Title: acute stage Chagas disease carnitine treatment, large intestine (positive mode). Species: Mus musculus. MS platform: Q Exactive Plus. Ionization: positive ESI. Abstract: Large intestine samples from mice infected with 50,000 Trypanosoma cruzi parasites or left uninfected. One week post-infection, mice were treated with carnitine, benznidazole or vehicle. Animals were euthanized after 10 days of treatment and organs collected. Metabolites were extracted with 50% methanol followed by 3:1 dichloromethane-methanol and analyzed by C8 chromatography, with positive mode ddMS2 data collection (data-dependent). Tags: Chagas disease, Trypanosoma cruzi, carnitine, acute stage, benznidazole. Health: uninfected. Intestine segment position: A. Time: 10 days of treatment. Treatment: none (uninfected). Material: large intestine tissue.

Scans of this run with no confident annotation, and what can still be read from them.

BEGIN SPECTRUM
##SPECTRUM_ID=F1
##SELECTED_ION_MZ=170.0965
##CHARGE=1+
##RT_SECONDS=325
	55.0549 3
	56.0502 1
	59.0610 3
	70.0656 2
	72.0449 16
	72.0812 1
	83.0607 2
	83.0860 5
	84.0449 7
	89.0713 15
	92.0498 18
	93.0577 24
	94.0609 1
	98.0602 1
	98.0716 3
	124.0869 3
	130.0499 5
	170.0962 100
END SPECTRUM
Composition C12H12N+; not identified further.

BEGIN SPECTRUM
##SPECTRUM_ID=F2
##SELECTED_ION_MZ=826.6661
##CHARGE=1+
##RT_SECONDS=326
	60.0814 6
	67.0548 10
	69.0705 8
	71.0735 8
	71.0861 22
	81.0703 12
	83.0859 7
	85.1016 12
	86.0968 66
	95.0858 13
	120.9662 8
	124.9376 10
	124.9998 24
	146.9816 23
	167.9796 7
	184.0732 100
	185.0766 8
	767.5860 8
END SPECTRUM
Small ions: 95.0858 C7H11+, 86.0968 C5H12N+, 85.1016 C6H13+, 83.0859 C6H11+, 81.0703 C6H9+, 71.0861 C5H11+, 69.0705 C5H9+, 67.0548 C5H7+, 60.0814 C3H10N+. No confident formula. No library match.

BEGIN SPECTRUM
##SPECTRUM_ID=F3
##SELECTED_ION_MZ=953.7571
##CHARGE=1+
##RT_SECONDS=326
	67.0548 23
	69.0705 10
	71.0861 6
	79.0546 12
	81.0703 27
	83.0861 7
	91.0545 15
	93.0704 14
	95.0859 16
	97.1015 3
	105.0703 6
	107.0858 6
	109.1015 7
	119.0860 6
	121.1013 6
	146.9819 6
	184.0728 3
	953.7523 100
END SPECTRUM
Small ions: 121.1013 C9H13+, 119.0860 C9H11+, 109.1015 C8H13+, 107.0858 C8H11+, 105.0703 C8H9+, 97.1015 C7H13+, 95.0859 C7H11+, 93.0704 C7H9+, 91.0545 C7H7+, 83.0861 C6H11+, 81.0703 C6H9+, 79.0546 C6H7+, 71.0861 C5H11+, 69.0705 C5H9+, 67.0548 C5H7+. No confident formula. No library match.

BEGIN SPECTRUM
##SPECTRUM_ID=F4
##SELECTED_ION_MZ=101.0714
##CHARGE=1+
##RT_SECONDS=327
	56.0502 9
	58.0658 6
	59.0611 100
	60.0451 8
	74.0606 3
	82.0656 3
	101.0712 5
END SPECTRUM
Ion C4H9N2O+, likely [M+H]+ of C4H8N2O; structure open. Estimated probability 0.81.
Assigned peaks: 101.0712 C4H9N2O+ (precursor); 60.0451 C2H6NO+ (C2H3N lost); 59.0611 C2H7N2+ (C2H2O lost); 58.0658 C3H8N+ (HNCO lost); 56.0502 C3H6N+ (CH3NO lost)

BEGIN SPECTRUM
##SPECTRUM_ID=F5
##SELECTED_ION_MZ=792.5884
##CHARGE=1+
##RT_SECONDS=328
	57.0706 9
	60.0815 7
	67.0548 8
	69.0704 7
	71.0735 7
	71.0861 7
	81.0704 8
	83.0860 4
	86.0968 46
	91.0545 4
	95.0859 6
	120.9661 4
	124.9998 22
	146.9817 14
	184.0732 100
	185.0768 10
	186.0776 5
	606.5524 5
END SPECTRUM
Probably PC O-38:6, C46H82NO7P, as [M+H]+. Estimated probability 0.87.
Assigned peaks: 184.0732 C5H15NO4P+; 124.9998 C2H6O4P+; 95.0859 C7H11+; 86.0968 C5H12N+; 83.0860 C6H11+; 81.0704 C6H9+; 71.0861 C5H11+; 69.0704 C5H9+; 67.0548 C5H7+; 60.0815 C3H10N+; 57.0706 C4H9+

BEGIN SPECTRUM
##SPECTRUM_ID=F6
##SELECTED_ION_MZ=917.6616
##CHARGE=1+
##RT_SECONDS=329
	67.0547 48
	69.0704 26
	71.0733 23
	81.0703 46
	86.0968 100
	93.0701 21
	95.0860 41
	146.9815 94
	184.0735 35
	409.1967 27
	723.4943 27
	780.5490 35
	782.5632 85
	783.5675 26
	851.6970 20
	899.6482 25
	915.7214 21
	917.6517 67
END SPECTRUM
Small ions: 95.0860 C7H11+, 93.0701 C7H9+, 86.0968 C5H12N+, 81.0703 C6H9+, 69.0704 C5H9+, 67.0547 C5H7+. No confident formula. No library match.

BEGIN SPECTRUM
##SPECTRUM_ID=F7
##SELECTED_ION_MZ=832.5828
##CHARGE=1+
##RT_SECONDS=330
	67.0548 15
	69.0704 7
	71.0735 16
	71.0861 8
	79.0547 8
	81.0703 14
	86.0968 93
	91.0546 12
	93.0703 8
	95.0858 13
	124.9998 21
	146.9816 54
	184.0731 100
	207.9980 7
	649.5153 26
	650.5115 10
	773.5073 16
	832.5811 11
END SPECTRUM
Best ion formula, uncertain: C46H84NNaO8P+. Class: Glycerophospholipids. Estimated probability 0.57.
Assigned peaks: 832.5811 C46H84NNaO8P+ (precursor); 773.5073 C43H75NaO8P+ (C3H9N lost); 207.9980 C3H8NNaO6P+; 146.9816 C2H5NaO4P+; 95.0858 C7H11+; 93.0703 C7H9+; 91.0546 C7H7+; 86.0968 C5H12N+; 81.0703 C6H9+; 79.0547 C6H7+; 71.0861 C5H11+; 69.0704 C5H9+; 67.0548 C5H7+

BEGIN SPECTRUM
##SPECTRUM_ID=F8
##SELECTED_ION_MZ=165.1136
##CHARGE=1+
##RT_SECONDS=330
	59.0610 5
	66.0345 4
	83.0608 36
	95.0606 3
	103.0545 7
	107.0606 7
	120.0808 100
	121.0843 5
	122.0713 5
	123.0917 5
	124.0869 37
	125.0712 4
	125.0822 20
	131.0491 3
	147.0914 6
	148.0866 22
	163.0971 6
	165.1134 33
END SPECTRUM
Composition C8H13N4+; not identified further. Estimated probability 1.00.
Assigned peaks: 165.1134 C8H13N4+ (precursor); 148.0866 C8H10N3+ (NH3 lost); 125.0822 C5H9N4+ (C3H4 lost); 124.0869 C6H10N3+ (C2H3N lost); 123.0917 C7H11N2+ (CH2N2 lost); 122.0713 C6H8N3+ (C2H5N lost); 107.0606 C6H7N2+ (C2H6N2 lost); 83.0608 C4H7N2+ (C4H6N2 lost); 66.0345 C4H4N+ (C4H9N3 lost); 59.0610 C2H7N2+

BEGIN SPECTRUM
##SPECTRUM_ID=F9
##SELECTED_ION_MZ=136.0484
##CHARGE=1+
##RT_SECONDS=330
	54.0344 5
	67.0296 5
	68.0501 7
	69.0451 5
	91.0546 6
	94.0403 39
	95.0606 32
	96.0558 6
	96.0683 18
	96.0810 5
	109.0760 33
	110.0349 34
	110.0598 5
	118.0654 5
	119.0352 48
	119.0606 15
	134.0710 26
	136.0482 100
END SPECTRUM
Composition C4H7N3NaO+; not identified further. This ion alone may not settle the call.

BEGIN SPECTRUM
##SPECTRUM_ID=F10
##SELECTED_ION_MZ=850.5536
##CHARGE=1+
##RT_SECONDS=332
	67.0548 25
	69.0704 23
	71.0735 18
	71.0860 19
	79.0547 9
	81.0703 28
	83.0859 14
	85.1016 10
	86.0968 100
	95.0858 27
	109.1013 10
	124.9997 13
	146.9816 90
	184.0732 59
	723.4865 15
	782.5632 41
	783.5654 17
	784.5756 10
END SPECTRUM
Small ions: 109.1013 C8H13+, 95.0858 C7H11+, 86.0968 C5H12N+, 85.1016 C6H13+, 83.0859 C6H11+, 81.0703 C6H9+, 79.0547 C6H7+, 71.0860 C5H11+, 69.0704 C5H9+, 67.0548 C5H7+. No confident formula. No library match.

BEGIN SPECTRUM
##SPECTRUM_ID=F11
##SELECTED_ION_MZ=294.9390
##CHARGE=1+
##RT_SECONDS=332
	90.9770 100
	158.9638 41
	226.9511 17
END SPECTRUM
Likely inorganic or metal-containing ion. Estimated probability 0.80.

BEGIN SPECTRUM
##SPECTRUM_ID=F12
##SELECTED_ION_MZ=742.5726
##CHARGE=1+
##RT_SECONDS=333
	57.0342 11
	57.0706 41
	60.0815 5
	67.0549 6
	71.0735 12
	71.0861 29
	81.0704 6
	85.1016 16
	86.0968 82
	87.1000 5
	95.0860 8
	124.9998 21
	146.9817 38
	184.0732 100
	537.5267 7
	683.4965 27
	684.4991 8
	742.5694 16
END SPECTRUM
Best ion formula, uncertain: C40H82NNaO7P+. Estimated probability 0.53.
Assigned peaks: 742.5694 C40H82NNaO7P+ (precursor); 683.4965 C37H73NaO7P+ (C3H9N lost); 537.5267 C35H69O3+; 146.9817 C2H5NaO4P+; 95.0860 C7H11+; 86.0968 C5H12N+; 85.1016 C6H13+; 81.0704 C6H9+; 71.0861 C5H11+; 67.0549 C5H7+; 60.0815 C3H10N+; 57.0706 C4H9+; 57.0342 C3H5O+

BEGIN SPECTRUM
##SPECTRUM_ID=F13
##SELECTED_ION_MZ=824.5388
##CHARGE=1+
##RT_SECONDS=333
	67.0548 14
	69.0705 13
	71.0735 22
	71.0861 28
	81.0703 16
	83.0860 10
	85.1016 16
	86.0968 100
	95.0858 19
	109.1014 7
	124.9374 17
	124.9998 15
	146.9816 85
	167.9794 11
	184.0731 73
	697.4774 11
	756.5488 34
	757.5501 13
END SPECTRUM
Best ion formula, uncertain: C43H80NNaO10P+. This ion alone may not settle the call. Estimated probability 0.56.
Assigned peaks: 697.4774 C37H71NaO8P+; 146.9816 C2H5NaO4P+; 109.1014 C8H13+; 95.0858 C7H11+; 86.0968 C5H12N+; 85.1016 C6H13+; 83.0860 C6H11+; 81.0703 C6H9+; 71.0861 C5H11+; 69.0705 C5H9+; 67.0548 C5H7+

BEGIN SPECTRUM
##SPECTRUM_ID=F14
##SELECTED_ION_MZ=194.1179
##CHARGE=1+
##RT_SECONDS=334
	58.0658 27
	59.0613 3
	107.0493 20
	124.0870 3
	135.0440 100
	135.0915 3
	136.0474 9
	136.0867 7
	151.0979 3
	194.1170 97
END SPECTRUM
Ion C11H16NO2+, likely [M+H]+ of C11H15NO2; structure open. A better scan would help confirm this. Estimated probability 0.73.
Assigned peaks: 194.1170 C11H16NO2+ (precursor); 135.0440 C8H7O2+ (C3H9N lost); 107.0493 C7H7O+ (C4H9NO lost); 58.0658 C3H8N+

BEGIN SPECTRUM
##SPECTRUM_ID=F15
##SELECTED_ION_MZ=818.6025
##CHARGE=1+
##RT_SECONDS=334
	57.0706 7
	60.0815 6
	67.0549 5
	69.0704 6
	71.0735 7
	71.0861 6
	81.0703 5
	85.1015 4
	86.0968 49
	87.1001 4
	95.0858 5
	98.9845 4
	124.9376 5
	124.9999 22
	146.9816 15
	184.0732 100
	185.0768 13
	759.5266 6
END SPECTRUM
Ion C48H85NO7P+, likely [M+H]+ of C48H84NO7P; structure open. Estimated probability 0.87.
Assigned peaks: 184.0732 C5H15NO4P+; 124.9999 C2H6O4P+; 95.0858 C7H11+; 86.0968 C5H12N+; 81.0703 C6H9+; 71.0861 C5H11+; 69.0704 C5H9+; 67.0549 C5H7+; 60.0815 C3H10N+; 57.0706 C4H9+

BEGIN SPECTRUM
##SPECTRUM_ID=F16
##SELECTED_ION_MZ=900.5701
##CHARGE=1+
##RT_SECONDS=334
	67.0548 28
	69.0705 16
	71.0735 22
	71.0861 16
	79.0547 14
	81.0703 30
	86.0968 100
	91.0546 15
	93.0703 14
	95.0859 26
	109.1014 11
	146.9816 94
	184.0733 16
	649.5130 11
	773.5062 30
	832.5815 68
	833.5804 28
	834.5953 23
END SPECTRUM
Small ions: 109.1014 C8H13+, 95.0859 C7H11+, 93.0703 C7H9+, 91.0546 C7H7+, 86.0968 C5H12N+, 81.0703 C6H9+, 79.0547 C6H7+, 71.0861 C5H11+, 69.0705 C5H9+, 67.0548 C5H7+. No confident formula. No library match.

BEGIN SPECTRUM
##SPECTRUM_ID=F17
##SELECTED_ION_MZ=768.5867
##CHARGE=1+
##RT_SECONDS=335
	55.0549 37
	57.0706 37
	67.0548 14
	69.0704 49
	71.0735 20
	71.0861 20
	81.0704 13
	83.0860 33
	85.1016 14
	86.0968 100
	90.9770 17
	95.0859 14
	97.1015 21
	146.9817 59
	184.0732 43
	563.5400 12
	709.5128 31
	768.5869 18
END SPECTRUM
Best ion formula, uncertain: C42H84NNaO7P+. Class: Glycerophospholipids. A better scan would help confirm this. Estimated probability 0.83.
Assigned peaks: 768.5869 C42H84NNaO7P+ (precursor); 709.5128 C39H75NaO7P+ (C3H9N lost); 146.9817 C2H5NaO4P+; 97.1015 C7H13+; 95.0859 C7H11+; 86.0968 C5H12N+; 85.1016 C6H13+; 83.0860 C6H11+; 81.0704 C6H9+; 71.0861 C5H11+; 69.0704 C5H9+; 67.0548 C5H7+; 57.0706 C4H9+; 55.0549 C4H7+

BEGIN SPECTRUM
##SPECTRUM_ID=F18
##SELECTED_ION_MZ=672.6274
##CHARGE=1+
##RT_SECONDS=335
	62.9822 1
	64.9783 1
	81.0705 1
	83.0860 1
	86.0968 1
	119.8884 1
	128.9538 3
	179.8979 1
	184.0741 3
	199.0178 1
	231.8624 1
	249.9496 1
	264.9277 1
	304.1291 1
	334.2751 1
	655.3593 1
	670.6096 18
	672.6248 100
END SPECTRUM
Likely inorganic or metal-containing ion. Estimated probability 0.80.

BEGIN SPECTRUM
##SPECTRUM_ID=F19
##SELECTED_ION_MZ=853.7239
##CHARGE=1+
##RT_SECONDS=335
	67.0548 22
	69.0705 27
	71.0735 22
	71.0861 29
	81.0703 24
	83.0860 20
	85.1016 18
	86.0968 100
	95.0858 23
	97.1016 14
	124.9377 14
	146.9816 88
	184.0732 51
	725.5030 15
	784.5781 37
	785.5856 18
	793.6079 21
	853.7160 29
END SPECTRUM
Small ions: 97.1016 C7H13+, 95.0858 C7H11+, 86.0968 C5H12N+, 85.1016 C6H13+, 83.0860 C6H11+, 81.0703 C6H9+, 71.0861 C5H11+, 69.0705 C5H9+, 67.0548 C5H7+. No confident formula. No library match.

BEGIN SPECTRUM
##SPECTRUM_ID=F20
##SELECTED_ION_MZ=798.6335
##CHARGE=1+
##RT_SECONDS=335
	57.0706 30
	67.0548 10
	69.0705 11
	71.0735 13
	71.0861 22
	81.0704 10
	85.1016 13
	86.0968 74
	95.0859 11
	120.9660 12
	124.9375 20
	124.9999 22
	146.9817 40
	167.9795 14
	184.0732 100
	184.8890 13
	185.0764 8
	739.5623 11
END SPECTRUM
Probably PC O-38:3, C46H88NO7P, as [M+H]+. A better scan would help confirm this. Estimated probability 0.80.
Assigned peaks: 739.5623 C43H80O7P+ (C3H9N lost); 184.0732 C5H15NO4P+; 124.9999 C2H6O4P+; 95.0859 C7H11+; 86.0968 C5H12N+; 85.1016 C6H13+; 81.0704 C6H9+; 71.0861 C5H11+; 69.0705 C5H9+; 67.0548 C5H7+; 57.0706 C4H9+

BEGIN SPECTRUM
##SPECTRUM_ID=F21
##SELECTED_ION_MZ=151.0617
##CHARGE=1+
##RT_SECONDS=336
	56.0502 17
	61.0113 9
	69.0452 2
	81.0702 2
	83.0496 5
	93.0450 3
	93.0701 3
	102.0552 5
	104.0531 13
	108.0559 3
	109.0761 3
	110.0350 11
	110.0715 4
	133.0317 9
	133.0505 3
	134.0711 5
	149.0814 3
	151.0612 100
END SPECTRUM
Composition C6H7N4O+; not identified further.

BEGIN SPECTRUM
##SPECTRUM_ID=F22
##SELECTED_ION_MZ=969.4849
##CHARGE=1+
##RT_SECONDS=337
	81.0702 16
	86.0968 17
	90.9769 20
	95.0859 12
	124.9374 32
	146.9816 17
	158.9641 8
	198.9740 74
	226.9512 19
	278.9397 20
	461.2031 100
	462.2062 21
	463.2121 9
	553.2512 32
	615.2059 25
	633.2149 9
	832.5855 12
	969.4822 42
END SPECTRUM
Small ions: 95.0859 C7H11+, 86.0968 C5H12N+, 81.0702 C6H9+. No confident formula. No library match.

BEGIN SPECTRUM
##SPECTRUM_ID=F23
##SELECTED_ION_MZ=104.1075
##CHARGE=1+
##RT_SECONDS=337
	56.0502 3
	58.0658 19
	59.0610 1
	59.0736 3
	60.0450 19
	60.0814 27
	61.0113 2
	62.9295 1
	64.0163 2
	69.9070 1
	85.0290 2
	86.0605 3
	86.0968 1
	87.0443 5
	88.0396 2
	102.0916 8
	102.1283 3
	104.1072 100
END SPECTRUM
Best ion formula, uncertain: C5H14NO+. May be an in-source fragment. Estimated probability 0.83.
Assigned peaks: 104.1072 C5H14NO+ (precursor); 86.0968 C5H12N+ (H2O lost); 60.0814 C3H10N+ (C2H4O lost); 60.0450 C2H6NO+ (C3H8 lost); 58.0658 C3H8N+ (C2H6O lost); 56.0502 C3H6N+ (C2H8O lost)

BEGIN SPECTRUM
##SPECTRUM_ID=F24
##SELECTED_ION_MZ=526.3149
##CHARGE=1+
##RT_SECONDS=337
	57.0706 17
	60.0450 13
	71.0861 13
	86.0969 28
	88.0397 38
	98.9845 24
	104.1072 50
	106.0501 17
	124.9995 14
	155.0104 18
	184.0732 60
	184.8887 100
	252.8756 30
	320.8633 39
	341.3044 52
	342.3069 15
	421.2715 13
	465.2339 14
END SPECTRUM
Composition C24H49NO9P+; not identified further. Class: Glycerophospholipids. Estimated probability 0.97.
Assigned peaks: 421.2715 C21H42O6P+; 341.3044 C21H41O3+; 184.0732 C5H15NO4P+; 155.0104 C3H8O5P+; 124.9995 C2H6O4P+; 106.0501 C3H8NO3+; 104.1072 C5H14NO+; 98.9845 H4O4P+; 88.0397 C3H6NO2+; 86.0969 C5H12N+; 71.0861 C5H11+; 60.0450 C2H6NO+; 57.0706 C4H9+

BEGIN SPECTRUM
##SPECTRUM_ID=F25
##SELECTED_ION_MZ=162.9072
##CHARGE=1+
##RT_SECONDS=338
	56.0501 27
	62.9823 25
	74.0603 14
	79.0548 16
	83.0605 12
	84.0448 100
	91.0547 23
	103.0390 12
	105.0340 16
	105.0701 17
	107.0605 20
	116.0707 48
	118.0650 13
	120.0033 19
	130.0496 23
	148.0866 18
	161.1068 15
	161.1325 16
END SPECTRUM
No confident formula. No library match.
